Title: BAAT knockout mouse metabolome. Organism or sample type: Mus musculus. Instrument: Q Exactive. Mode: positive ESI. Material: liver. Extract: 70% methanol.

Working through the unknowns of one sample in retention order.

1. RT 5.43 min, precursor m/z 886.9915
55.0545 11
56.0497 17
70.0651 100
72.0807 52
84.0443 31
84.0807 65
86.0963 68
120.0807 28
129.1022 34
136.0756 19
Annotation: Fragments with one fitting formula: 86.0963 C5H12N+, 84.0807 C5H10N+, 84.0443 C4H6NO+, 72.0807 C4H10N+, 70.0651 C4H8N+, 56.0497 C3H6N+, 55.0545 C4H7+.

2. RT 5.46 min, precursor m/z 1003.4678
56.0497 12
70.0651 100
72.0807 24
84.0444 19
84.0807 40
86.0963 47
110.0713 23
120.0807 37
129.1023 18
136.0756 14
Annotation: Fragments with one fitting formula: 110.0713 C5H8N3+, 86.0963 C5H12N+, 84.0807 C5H10N+, 84.0444 C4H6NO+, 72.0807 C4H10N+, 70.0651 C4H8N+, 56.0497 C3H6N+.

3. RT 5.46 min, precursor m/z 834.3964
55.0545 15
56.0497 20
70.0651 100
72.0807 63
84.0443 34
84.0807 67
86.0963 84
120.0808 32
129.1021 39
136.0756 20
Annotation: Fragments with one fitting formula: 86.0963 C5H12N+, 84.0807 C5H10N+, 84.0443 C4H6NO+, 72.0807 C4H10N+, 70.0651 C4H8N+, 56.0497 C3H6N+, 55.0545 C4H7+.

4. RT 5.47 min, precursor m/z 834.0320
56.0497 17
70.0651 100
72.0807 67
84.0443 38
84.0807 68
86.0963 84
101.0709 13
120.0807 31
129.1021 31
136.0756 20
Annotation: Fragments with one fitting formula: 101.0709 C4H9N2O+, 86.0963 C5H12N+, 84.0807 C5H10N+, 84.0443 C4H6NO+, 72.0807 C4H10N+, 70.0651 C4H8N+, 56.0497 C3H6N+.

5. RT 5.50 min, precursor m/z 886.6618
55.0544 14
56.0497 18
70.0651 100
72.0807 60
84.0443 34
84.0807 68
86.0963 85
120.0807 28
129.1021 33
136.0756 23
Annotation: Fragments with one fitting formula: 86.0963 C5H12N+, 84.0807 C5H10N+, 84.0443 C4H6NO+, 72.0807 C4H10N+, 70.0651 C4H8N+, 56.0497 C3H6N+, 55.0544 C4H7+.

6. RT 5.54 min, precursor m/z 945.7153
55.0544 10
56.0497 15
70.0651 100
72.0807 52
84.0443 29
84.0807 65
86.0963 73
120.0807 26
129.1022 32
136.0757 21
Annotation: Fragments with one fitting formula: 86.0963 C5H12N+, 84.0807 C5H10N+, 84.0443 C4H6NO+, 72.0807 C4H10N+, 70.0651 C4H8N+, 56.0497 C3H6N+, 55.0544 C4H7+.

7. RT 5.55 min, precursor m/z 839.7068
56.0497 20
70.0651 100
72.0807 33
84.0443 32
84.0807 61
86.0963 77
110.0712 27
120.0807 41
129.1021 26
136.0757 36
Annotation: Fragments with one fitting formula: 110.0712 C5H8N3+, 86.0963 C5H12N+, 84.0807 C5H10N+, 84.0443 C4H6NO+, 72.0807 C4H10N+, 70.0651 C4H8N+, 56.0497 C3H6N+.

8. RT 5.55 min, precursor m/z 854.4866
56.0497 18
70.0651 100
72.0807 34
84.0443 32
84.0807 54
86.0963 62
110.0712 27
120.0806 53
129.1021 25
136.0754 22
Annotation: Fragments with one fitting formula: 110.0712 C5H8N3+, 86.0963 C5H12N+, 84.0807 C5H10N+, 84.0443 C4H6NO+, 72.0807 C4H10N+, 70.0651 C4H8N+, 56.0497 C3H6N+.

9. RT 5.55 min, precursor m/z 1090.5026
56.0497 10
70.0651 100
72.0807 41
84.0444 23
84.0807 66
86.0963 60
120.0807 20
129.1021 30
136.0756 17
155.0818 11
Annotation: Fragments with one fitting formula: 155.0818 C7H11N2O2+, 86.0963 C5H12N+, 84.0807 C5H10N+, 84.0444 C4H6NO+, 72.0807 C4H10N+, 70.0651 C4H8N+, 56.0497 C3H6N+.

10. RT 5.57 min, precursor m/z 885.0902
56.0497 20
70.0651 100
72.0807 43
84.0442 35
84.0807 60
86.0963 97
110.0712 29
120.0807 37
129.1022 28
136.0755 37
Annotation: Fragments with one fitting formula: 110.0712 C5H8N3+, 86.0963 C5H12N+, 84.0807 C5H10N+, 84.0442 C4H6NO+, 72.0807 C4H10N+, 70.0651 C4H8N+, 56.0497 C3H6N+.

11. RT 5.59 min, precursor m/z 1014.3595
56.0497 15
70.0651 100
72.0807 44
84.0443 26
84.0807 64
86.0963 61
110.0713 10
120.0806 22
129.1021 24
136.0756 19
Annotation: Fragments with one fitting formula: 110.0713 C5H8N3+, 86.0963 C5H12N+, 84.0807 C5H10N+, 84.0443 C4H6NO+, 72.0807 C4H10N+, 70.0651 C4H8N+, 56.0497 C3H6N+.

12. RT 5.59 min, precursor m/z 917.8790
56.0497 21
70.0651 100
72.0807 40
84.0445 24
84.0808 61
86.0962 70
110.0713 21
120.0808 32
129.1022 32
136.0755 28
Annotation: Fragments with one fitting formula: 110.0713 C5H8N3+, 86.0962 C5H12N+, 84.0808 C5H10N+, 84.0445 C4H6NO+, 72.0807 C4H10N+, 70.0651 C4H8N+, 56.0497 C3H6N+.

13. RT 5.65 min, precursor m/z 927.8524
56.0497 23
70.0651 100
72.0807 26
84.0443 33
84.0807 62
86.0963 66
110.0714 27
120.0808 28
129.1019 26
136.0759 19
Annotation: Fragments with one fitting formula: 110.0714 C5H8N3+, 86.0963 C5H12N+, 84.0807 C5H10N+, 84.0443 C4H6NO+, 72.0807 C4H10N+, 70.0651 C4H8N+, 56.0497 C3H6N+.

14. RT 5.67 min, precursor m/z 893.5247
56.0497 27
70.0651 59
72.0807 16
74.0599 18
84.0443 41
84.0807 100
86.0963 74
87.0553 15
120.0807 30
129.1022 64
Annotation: Fragments with one fitting formula: 87.0553 C3H7N2O+, 86.0963 C5H12N+, 84.0807 C5H10N+, 84.0443 C4H6NO+, 74.0599 C3H8NO+, 72.0807 C4H10N+, 70.0651 C4H8N+, 56.0497 C3H6N+.

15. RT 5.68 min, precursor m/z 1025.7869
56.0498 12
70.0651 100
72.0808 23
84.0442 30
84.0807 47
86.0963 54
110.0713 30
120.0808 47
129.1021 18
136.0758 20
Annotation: Fragments with one fitting formula: 110.0713 C5H8N3+, 86.0963 C5H12N+, 84.0807 C5H10N+, 84.0442 C4H6NO+, 72.0808 C4H10N+, 70.0651 C4H8N+, 56.0498 C3H6N+.

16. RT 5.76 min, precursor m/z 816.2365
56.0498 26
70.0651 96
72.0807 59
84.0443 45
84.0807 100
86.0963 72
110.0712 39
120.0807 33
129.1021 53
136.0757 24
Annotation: Fragments with one fitting formula: 110.0712 C5H8N3+, 86.0963 C5H12N+, 84.0807 C5H10N+, 84.0443 C4H6NO+, 72.0807 C4H10N+, 70.0651 C4H8N+, 56.0498 C3H6N+.

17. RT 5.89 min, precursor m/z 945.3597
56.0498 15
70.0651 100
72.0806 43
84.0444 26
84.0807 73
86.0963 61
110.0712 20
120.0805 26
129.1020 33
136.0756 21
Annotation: Fragments with one fitting formula: 110.0712 C5H8N3+, 86.0963 C5H12N+, 84.0807 C5H10N+, 84.0444 C4H6NO+, 72.0806 C4H10N+, 70.0651 C4H8N+, 56.0498 C3H6N+.

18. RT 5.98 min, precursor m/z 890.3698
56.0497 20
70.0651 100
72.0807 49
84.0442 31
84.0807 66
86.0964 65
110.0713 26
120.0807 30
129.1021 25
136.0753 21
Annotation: Fragments with one fitting formula: 110.0713 C5H8N3+, 86.0964 C5H12N+, 84.0807 C5H10N+, 84.0442 C4H6NO+, 72.0807 C4H10N+, 70.0651 C4H8N+, 56.0497 C3H6N+.

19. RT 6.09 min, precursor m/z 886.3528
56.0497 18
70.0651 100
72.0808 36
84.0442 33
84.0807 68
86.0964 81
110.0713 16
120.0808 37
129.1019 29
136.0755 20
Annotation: Fragments with one fitting formula: 110.0713 C5H8N3+, 86.0964 C5H12N+, 84.0807 C5H10N+, 84.0442 C4H6NO+, 72.0808 C4H10N+, 70.0651 C4H8N+, 56.0497 C3H6N+.

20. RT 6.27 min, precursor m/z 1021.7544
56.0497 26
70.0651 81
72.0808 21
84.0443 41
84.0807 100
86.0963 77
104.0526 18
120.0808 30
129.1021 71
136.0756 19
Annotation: Fragments with one fitting formula: 86.0963 C5H12N+, 84.0807 C5H10N+, 84.0443 C4H6NO+, 72.0808 C4H10N+, 70.0651 C4H8N+, 56.0497 C3H6N+.

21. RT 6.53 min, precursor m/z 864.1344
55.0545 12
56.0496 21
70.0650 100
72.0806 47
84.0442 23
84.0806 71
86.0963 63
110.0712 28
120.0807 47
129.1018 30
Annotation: Fragments with one fitting formula: 110.0712 C5H8N3+, 86.0963 C5H12N+, 84.0806 C5H10N+, 84.0442 C4H6NO+, 72.0806 C4H10N+, 70.0650 C4H8N+, 56.0496 C3H6N+, 55.0545 C4H7+.

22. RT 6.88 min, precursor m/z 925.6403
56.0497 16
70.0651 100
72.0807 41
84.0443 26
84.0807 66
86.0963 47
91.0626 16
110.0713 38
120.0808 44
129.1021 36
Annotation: Fragments with one fitting formula: 110.0713 C5H8N3+, 86.0963 C5H12N+, 84.0807 C5H10N+, 84.0443 C4H6NO+, 72.0807 C4H10N+, 70.0651 C4H8N+, 56.0497 C3H6N+.

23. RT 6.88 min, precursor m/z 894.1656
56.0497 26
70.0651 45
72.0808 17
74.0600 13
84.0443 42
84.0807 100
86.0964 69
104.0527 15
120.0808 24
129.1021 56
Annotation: Fragments with one fitting formula: 86.0964 C5H12N+, 84.0807 C5H10N+, 84.0443 C4H6NO+, 74.0600 C3H8NO+, 72.0808 C4H10N+, 70.0651 C4H8N+, 56.0497 C3H6N+.

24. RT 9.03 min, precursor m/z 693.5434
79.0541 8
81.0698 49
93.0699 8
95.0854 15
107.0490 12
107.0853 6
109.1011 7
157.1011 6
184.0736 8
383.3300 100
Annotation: Ranked ion formulas (unconfirmed): C45H73O5+ (score 0.78, explains 95%). Top candidate: [M+H]+ of C45H72O5. Under C45H73O5+: main product ions: 383.3300 C27H43O+, 157.1011 C12H13+, 109.1011 C8H13+, 107.0853 C8H11+, 107.0490 C7H7O+, 95.0854 C7H11+, 93.0699 C7H9+, 81.0698 C6H9+, 79.0541 C6H7+.

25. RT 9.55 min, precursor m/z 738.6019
66.9522 4
81.0698 28 C6H9+
107.0492 11 C7H7O+
383.3297 100 C27H43O+
Annotation: Ion formula probably C47H80NO5+. Estimated probability 0.72.
